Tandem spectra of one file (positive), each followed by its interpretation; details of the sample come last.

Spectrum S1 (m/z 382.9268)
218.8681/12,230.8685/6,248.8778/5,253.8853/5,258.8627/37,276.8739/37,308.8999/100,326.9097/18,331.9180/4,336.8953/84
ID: Reads as inorganic or metal-containing ion. Estimated probability 0.80. Retention 12.0 min.

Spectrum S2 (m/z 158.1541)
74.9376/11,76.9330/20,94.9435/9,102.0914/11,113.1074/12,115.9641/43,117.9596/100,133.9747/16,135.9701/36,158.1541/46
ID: Ion formula probably C9H20NO+. This spectrum alone may not be enough to confirm it. Some main peaks are unassigned, so the spectrum may be mixed. Retention 12.0 min.

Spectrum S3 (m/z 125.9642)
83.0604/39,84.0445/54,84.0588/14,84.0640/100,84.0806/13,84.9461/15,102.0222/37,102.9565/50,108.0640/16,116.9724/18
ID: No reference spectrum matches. Formula: undetermined. Retention 12.0 min.

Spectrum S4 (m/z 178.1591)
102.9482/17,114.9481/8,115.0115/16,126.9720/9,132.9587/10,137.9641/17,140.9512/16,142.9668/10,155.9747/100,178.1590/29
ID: Ion formula probably C12H20N+. A better scan would help confirm this. Some main peaks are unassigned, so the spectrum may be mixed. Retention 12.0 min.

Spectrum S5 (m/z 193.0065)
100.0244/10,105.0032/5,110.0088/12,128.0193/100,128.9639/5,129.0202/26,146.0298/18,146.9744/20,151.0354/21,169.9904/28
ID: Reads as inorganic or metal-containing ion. A better scan would help confirm this. Estimated probability 0.78. Retention 12.0 min.

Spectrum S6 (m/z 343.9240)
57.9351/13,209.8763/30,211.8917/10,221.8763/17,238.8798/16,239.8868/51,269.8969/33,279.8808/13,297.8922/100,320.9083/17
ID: Reads as inorganic or metal-containing ion. Estimated probability 0.80. Retention 12.0 min.

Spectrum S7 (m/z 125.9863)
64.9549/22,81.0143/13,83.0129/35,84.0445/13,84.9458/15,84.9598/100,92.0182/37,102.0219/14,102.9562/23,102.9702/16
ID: Reads as inorganic or metal-containing ion. Estimated probability 0.80. Retention 12.0 min.

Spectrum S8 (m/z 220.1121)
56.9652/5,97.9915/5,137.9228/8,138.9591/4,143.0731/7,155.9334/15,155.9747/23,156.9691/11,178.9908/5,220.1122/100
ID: Ion C16H14N+, likely [M+H]+ of C16H13N; structure open. Retention 12.0 min.

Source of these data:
Study organism: Mammalia
Instrument: Q Exactive
Sample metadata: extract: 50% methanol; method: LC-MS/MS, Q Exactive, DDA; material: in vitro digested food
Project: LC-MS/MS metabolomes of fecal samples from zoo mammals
